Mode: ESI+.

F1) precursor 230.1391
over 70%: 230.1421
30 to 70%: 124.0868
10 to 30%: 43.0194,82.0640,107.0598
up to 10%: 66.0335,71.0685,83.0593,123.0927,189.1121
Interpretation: Fragments with one fitting formula: 107.0598 C6H7N2+, 66.0335 C4H4N+. Formula candidates: C12H16N5+, score 0.44. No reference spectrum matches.

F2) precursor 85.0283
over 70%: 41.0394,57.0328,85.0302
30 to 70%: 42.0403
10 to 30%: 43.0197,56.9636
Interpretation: Mass differences fit CO to 57.0328, CO2 to 41.0394. Fragments with one fitting formula: 57.0328 C3H5O+, 41.0394 C3H5+. Formula: undetermined. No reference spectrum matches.

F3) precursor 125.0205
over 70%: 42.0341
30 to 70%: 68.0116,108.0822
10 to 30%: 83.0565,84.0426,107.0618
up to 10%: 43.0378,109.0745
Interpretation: Composition C4H6NaO3+; not identified further. This ion alone may not settle the call. Much of the strong signal is not assigned to this ion.

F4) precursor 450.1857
over 70%: 104.1066 [C5H14NO+],391.1092
30 to 70%: 267.1199 [C12H20NaO5+],450.1835 [C17H34NNaO9P+ (precursor)]
10 to 30%: 56.0490 [C3H6N+],86.0980,163.0467,211.0905
up to 10%: 118.0847,392.1072 [C13H24NNaO9P+ (loss of C4H10)]
Interpretation: Composition C17H34NNaO9P+; not identified further. Likely class: Glycerophospholipids. Confidence 0.90.

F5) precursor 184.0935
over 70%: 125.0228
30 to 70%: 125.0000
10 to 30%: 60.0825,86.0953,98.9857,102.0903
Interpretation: Tentative composition C7H15NNaO3+. The call may need more than this one scan. Much of the strong signal is not assigned to this ion.

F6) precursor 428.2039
over 70%: 184.0724 [C5H15NO4P+]
30 to 70%: 104.1069 [C5H14NO+]
10 to 30%: 428.2043 [C17H35NO9P+ (precursor)]
up to 10%: 86.0963 [C5H12N+],410.1934 [C17H33NO8P+ (loss of H2O)]
Interpretation: Probably LPC 9:1;O2, C17H34NO9P, as [M+H]+. Confidence 0.76.

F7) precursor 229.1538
over 70%: 229.1545 [C11H21N2O3+ (precursor)]
30 to 70%: 142.0861 [C7H12NO2+ (loss of C4H9NO)]
10 to 30%: 58.0647 [C3H8N+],70.0649 [C4H8N+],124.0753 [C7H10NO+]
up to 10%: 43.0183 [C2H3O+],107.0610 [C6H7N2+],114.0539 [C5H8NO2+],152.1069 [C9H14NO+ (loss of C2H7NO2)],170.0798
Interpretation: Tentatively Tmap, CC(C(=O)N1CCCC1C(=O)[O-])[N+](C)(C)C (C11H21N2O3, [M]+). Likely class: Carboxylic acids and derivatives. Confidence 0.68.
Possible structures for C11H20N2O3 [M]+ (probability): Tmap, CC(C(=O)N1CCCC1C(=O)[O-])[N+](C)(C)C: 0.68; other: 0.32

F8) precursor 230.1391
over 70%: 230.1394 [C12H16N5+ (precursor)]
30 to 70%: 82.0645 [C5H8N+],124.0872 [C6H10N3+]
10 to 30%: 107.0605 [C6H7N2+],125.0757,142.0854,148.0842,189.1125 [C10H13N4+ (loss of C2H3N)]
up to 10%: 143.0867,149.0787
Interpretation: Composition C12H16N5+; not identified further. Likely class: Diazines. This scan alone may not settle the call. Confidence 0.98.

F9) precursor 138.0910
over 70%: 138.0924 [C8H12NO+ (precursor)]
30 to 70%: 121.0876 [C8H11N+•]
10 to 30%: 95.0743
up to 10%: 55.0534 [C4H7+ (loss of C4H5NO)],69.0694 [C5H9+ (loss of C3H3NO)],77.0392 [C6H5+ (loss of C2H7NO)],93.0685,96.0805,106.0662,108.0807 [C7H10N+ (loss of CH2O)]
Interpretation: C8H12NO+; most likely C8H11NO as [M+H]+. No structure assigned. Confidence 0.71.
Possible structures (probability): 2,4,6-Trimethylpyridine 1-oxide, Cc1cc(C)[n+]([O-])c(C)c1 as [M+H]+: 0.25; 1-hydroxy-2,4,5-trimethylpyridin-1-ium, Cc1cc(C)[n+](O)cc1C as [M]+: 0.13; 1-hydroxy-2,3,6-trimethylpyridin-1-ium, Cc1ccc(C)[n+](O)c1C as [M]+: 0.09; 1-hydroxy-2,3,4-trimethylpyridin-1-ium, Cc1cc[n+](O)c(C)c1C as [M]+: 0.07; 2,3,5-trimethyl-1-oxidopyridin-1-ium, Cc1cc(C)c(C)[n+]([O-])c1 as [M+H]+: 0.04; other: 0.42

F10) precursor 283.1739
over 70%: 45.0341 [C2H5O+],89.0599 [C4H9O2+]
10 to 30%: 72.0806,194.1524
up to 10%: 57.0694 [C4H9+],81.0698 [C6H9+],82.0381,139.1123 [C9H15O+],210.1829,241.1178
Interpretation: [M+H]+ of C12H26O7; a weak lead is Hexaethylene glycol, OCCOCCOCCOCCOCCOCCO or something close to it. Confidence 0.60.
Possible structures for C12H26O7 [M+H]+ (probability): Hexaethylene glycol, OCCOCCOCCOCCOCCOCCO: 0.39; other: 0.61

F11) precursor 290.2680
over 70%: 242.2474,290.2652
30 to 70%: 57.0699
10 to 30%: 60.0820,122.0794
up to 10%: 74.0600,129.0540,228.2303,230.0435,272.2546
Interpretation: Formula candidates: C16H36NO3+, score 0.85. Top candidate: [M+H]+ of C16H35NO3. Assuming C16H36NO3+: assigned ions: 242.2474 C15H32NO+, 74.0600 C3H8NO+, 57.0699 C4H9+. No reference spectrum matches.

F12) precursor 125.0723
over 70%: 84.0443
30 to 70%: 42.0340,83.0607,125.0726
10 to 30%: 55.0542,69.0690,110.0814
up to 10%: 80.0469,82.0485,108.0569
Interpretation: Mass differences fit C2H2O to 83.0607. Fragments with one fitting formula: 84.0443 C4H6NO+, 83.0607 C4H7N2+, 55.0542 C4H7+, 42.0340 C2H4N+. Formula: undetermined. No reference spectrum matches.

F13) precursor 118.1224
over 70%: 59.0733
30 to 70%: 58.0653 [C3H8N+ (loss of C3H8O)]
10 to 30%: 44.0504 [C2H6N+ (loss of C4H10O)],45.0339 [C2H5O+ (loss of C4H11N)],72.0810 [C4H10N+ (loss of C2H6O)],118.1221 [C6H16NO+ (precursor)]
up to 10%: 74.0960 [C4H12N+ (loss of C2H4O)],100.1121 [C6H14N+ (loss of H2O)]
Interpretation: Likely N,N-Diethylethanolamine, CCN(CC)CCO (C6H15NO, [M+H]+). Likely class: Organonitrogen compounds. Confidence 0.80.
Possible structures for C6H15NO [M+H]+ (probability): N,N-Diethylethanolamine, CCN(CC)CCO: 0.80; other: 0.20

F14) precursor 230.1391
over 70%: 230.1383 [C12H16N5+ (precursor)]
10 to 30%: 70.0641 [C4H8N+],82.0639,124.0853,147.0340,148.0869 [C8H10N3+ (loss of C4H6N2)],149.0813 [C7H9N4+ (loss of C5H7N)]
up to 10%: 42.0351,69.0689 [C5H9+],107.0600 [C6H7N2+]
Interpretation: Composition C12H16N5+; not identified further. Likely class: Diazines. Confidence 0.94.

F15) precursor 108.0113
over 70%: 44.0504 [C2H6N+ (loss of O2S)],80.0487
10 to 30%: 62.9971
up to 10%: 80.0915
Interpretation: Tentative composition C2H6NO2S+. This scan alone may not settle the call. Confidence 0.72.
Possible structures for C2H5NO2S [M+H]+ (probability): thiazetidine 1,1-dioxide, O=S1(=O)CCN1: 0.22; other: 0.78

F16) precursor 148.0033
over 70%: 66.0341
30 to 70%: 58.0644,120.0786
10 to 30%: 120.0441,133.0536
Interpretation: Tentative composition C2H7NNaO3S+. This ion alone may not settle the call. Much of the strong signal is not assigned to this ion.

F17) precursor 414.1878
over 70%: 184.0723 [C5H15NO4P+]
30 to 70%: 104.1066 [C5H14NO+]
10 to 30%: 45.0457,119.0848 [C9H11+],414.1879 [C16H33NO9P+ (precursor)]
up to 10%: 396.1765 [C16H31NO8P+ (loss of H2O)]
Interpretation: A weak lead: LPC 8:1;O2, C16H32NO9P, [M+H]+. Confidence 0.65.

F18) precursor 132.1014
over 70%: 58.0655 [C3H8N+ dimethyliminium],60.0811 [C3H10N+ protonated trimethylamine],73.0289 [C3H5O2+ (loss of C3H9N)],132.1012 [C6H14NO2+ (precursor)]
10 to 30%: 42.0348 [C2H4N+ (loss of C4H10O2)],43.0179 [C2H3O+ (loss of C4H11NO)],59.0721,77.0395
up to 10%: 62.9287,90.0942
Interpretation: [M+H]+ of C6H13NO2; probably Beta-alanine betaine, C[N+](C)(C)CCC(=O)[O-] or a near isomer. Likely class: Organonitrogen compounds. Confidence 0.74.
Possible structures for C6H13NO2 [M+H]+ (probability): Beta-alanine betaine, C[N+](C)(C)CCC(=O)[O-]: 0.74; other: 0.26

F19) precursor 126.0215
over 70%: 44.0500 [C2H6N+ (loss of H2O3S)]
10 to 30%: 56.0494,70.0275,82.0531,111.0645
up to 10%: 45.0358,82.0643
Interpretation: Tentatively Taurine, NCCS(=O)(=O)O (C2H7NO3S, [M+H]+). Confidence 0.66.
Possible structures for C2H7NO3S [M+H]+ (probability): Taurine, NCCS(=O)(=O)O: 0.66; other: 0.34

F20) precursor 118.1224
over 70%: 59.0733
30 to 70%: 44.0504 [C2H6N+ (loss of C4H10O)],58.0656 [C3H8N+ (loss of C3H8O)]
10 to 30%: 45.0343 [C2H5O+ (loss of C4H11N)],72.0816 [C4H10N+ (loss of C2H6O)],100.1120 [C6H14N+ (loss of H2O)],118.1219 [C6H16NO+ (precursor)]
up to 10%: 74.0971 [C4H12N+ (loss of C2H4O)]
Interpretation: Likely N,N-Diethylethanolamine, CCN(CC)CCO (C6H15NO, [M+H]+). Likely class: Organonitrogen compounds. Confidence 0.80.
Possible structures for C6H15NO [M+H]+ (probability): N,N-Diethylethanolamine, CCN(CC)CCO: 0.80; other: 0.20

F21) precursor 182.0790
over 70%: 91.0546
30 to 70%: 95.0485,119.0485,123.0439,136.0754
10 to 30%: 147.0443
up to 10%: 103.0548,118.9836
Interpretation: Formula: undetermined. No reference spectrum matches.

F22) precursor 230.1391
over 70%: 230.1396 [C12H16N5+ (precursor)]
30 to 70%: 124.0858 [C6H10N3+]
10 to 30%: 107.0619,148.0844,149.0805
up to 10%: 41.0394 [C3H5+],80.0485 [C5H6N+],82.0646 [C5H8N+],157.0823,158.0918
Interpretation: Composition C12H16N5+; not identified further. Likely class: Diazines. This scan alone may not settle the call. Confidence 0.92.

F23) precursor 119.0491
over 70%: 91.0544 [C7H7+ (loss of CO)]
30 to 70%: 65.0384 [C5H5+ (loss of C3H2O)]
10 to 30%: 59.0711
up to 10%: 41.0386,44.0498,55.0184 [C3H3O+ (loss of C5H4)],58.0659,72.0813,101.1152,103.0547
Interpretation: Composition C8H7O+; not identified further. Confidence 0.99.
Possible structures (probability): Phenylacetic acid, O=C(O)Cc1ccccc1 as [M+H-H2O]+: 0.30; Benzofuran, c1ccc2occc2c1 as [M+H]+: 0.14; other: 0.56

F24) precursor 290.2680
over 70%: 290.2668 [C16H36NO3+ (precursor)]
30 to 70%: 242.2469 [C15H32NO+ (loss of CH4O2)]
10 to 30%: 58.0645 [C3H8N+],74.0576,88.0742,100.1124 [C6H14N+],104.0704 [C4H10NO2+],118.0849,122.0803 [C4H12NO3+],205.1411
Interpretation: Tentative composition C16H36NO3+. Confidence 0.81.

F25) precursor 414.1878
over 70%: 104.1070 [C5H14NO+],184.0732 [C5H15NO4P+]
30 to 70%: 414.1866 [C16H33NO9P+ (precursor)]
up to 10%: 45.0455,86.0962 [C5H12N+],119.0837,231.1232 [C11H19O5+],396.1740
Interpretation: A weak lead: LPC 8:1;O2, C16H32NO9P, [M+H]+. Confidence 0.67.

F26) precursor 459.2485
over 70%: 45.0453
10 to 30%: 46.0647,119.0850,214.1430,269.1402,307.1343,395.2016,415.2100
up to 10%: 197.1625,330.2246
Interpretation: Fragments with one fitting formula: 119.0850 C9H11+, 46.0647 C2H8N+. Formula: undetermined. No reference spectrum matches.

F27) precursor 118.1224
over 70%: 58.0655 [C3H8N+ (loss of C3H8O)],59.0732
10 to 30%: 44.0499 [C2H6N+ (loss of C4H10O)],45.0338 [C2H5O+ (loss of C4H11N)],72.0810 [C4H10N+ (loss of C2H6O)],100.1117 [C6H14N+ (loss of H2O)],118.1229 [C6H16NO+ (precursor)]
up to 10%: 74.0966 [C4H12N+ (loss of C2H4O)]
Interpretation: Likely N,N-Diethylethanolamine, CCN(CC)CCO (C6H15NO, [M+H]+). Likely class: Organonitrogen compounds. Confidence 0.80.
Possible structures for C6H15NO [M+H]+ (probability): N,N-Diethylethanolamine, CCN(CC)CCO: 0.80; other: 0.20

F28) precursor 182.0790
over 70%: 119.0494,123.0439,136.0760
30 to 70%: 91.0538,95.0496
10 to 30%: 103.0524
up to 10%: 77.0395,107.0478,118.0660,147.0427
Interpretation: Fragments with one fitting formula: 91.0538 C7H7+. Formula: undetermined. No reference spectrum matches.

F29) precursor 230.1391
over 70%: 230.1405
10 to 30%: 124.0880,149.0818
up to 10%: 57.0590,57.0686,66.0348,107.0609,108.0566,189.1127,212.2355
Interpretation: Tentative composition C12H16N5+. This scan alone may not settle the call.

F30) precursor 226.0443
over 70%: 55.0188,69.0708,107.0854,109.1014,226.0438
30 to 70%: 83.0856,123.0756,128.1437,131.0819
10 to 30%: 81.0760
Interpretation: Formula: undetermined. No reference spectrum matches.

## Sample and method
Organism or sample type: Homo sapiens
Instrument: 6545 Q-TOF LC/MS
Project: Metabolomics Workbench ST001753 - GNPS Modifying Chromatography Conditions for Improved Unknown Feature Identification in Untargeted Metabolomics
